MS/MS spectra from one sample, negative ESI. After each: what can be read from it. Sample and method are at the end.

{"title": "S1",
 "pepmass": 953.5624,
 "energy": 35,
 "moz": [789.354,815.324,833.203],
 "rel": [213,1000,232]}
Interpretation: The ion is C46H87N2O14P2-. Another ion of the same compound would help confirm this. Some main peaks are unassigned, so the spectrum may be mixed. RT 4703 s.

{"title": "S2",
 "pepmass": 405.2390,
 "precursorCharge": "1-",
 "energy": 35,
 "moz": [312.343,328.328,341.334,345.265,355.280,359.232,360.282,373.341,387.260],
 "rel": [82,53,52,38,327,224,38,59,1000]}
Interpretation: The ion is C22H33N2O5-. This scan alone may not settle the call. Some main peaks are unassigned, so the spectrum may be mixed. RT 4633 s.

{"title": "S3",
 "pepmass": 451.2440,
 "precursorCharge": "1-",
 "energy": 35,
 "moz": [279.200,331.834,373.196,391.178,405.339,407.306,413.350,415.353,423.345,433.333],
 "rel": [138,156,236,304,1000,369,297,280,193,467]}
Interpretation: Tentative composition C23H35N2O7-. Another ion of the same compound would help confirm this. Some main peaks are unassigned, so the spectrum may be mixed. RT 4615 s.

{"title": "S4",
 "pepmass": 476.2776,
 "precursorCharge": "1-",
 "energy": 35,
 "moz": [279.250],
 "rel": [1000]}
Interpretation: The ion is C23H43NO7P-. This scan alone may not settle the call. RT 4693 s.

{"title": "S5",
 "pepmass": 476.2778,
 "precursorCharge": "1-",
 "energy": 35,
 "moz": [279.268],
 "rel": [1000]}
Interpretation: The ion is C23H43NO7P-. This scan alone may not settle the call. RT 4692 s.

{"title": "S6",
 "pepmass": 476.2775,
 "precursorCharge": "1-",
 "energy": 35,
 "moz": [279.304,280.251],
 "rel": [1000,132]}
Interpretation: The ion is C23H43NO7P-. This scan alone may not settle the call. RT 4698 s.

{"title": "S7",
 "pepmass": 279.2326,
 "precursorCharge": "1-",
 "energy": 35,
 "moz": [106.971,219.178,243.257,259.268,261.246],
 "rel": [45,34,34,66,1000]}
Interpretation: Tentative composition C18H31O2-. Some main peaks are unassigned, so the spectrum may be mixed. RT 4708 s.

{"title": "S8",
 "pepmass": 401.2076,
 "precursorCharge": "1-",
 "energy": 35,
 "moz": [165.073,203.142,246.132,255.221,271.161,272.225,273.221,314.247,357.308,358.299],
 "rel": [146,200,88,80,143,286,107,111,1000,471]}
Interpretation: The ion is C22H29N2O5-. This scan alone may not settle the call. Some main peaks are unassigned, so the spectrum may be mixed. RT 4718 s.

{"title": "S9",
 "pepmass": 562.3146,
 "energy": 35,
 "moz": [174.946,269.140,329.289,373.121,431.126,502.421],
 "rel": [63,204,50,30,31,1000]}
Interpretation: Tentative composition C27H49NO9P-. This scan alone may not settle the call. Some main peaks are unassigned, so the spectrum may be mixed. The spectrum may be mixed. RT 4689 s.

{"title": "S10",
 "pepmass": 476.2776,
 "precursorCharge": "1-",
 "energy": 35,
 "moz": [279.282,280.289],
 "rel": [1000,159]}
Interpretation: The ion is C23H43NO7P-. This scan alone may not settle the call. RT 4695 s.

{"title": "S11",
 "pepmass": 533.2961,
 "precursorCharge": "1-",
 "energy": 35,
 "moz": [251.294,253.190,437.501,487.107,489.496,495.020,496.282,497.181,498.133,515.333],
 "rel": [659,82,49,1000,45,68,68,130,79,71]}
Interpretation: The ion is C26H45O11-. This scan alone may not settle the call. Some main peaks are unassigned, so the spectrum may be mixed. RT 4634 s.

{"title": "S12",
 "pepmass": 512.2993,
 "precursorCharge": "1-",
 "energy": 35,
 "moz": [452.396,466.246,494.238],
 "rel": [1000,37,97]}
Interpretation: Tentative composition C23H47NO9P-. Some main peaks are unassigned, so the spectrum may be mixed. RT 4655 s.

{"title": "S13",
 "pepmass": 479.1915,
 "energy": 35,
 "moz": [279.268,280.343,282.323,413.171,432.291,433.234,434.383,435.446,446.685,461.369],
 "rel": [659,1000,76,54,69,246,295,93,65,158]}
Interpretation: Tentative composition C24H31O10-. This scan alone may not settle the call. Some main peaks are unassigned, so the spectrum may be mixed. RT 4691 s.

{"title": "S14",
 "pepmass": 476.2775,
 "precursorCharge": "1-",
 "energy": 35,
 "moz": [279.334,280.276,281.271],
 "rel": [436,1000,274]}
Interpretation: Likely formula C23H44NO7P ([M-H]-, ion C23H43NO7P-). Class: Glycerophospholipids. This scan alone may not settle the call. Confidence 0.92. RT 4706 s.

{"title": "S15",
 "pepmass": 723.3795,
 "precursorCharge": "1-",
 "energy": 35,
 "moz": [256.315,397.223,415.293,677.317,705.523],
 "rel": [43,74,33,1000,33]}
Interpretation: Tentative composition C34H59O16-. This scan alone may not settle the call. Some main peaks are unassigned, so the spectrum may be mixed. RT 4652 s.

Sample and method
Listed for the study as a whole: Petroselinum crispum, blank sample
Instrument: LTQ-FT (Thermo Fisher Scientific)
Sample metadata: cultivar: Paramount; treatment: cultivation shelf grown; tissue: root; organism: Petroselinum crispum
Study: LC-MS analysis of parsley
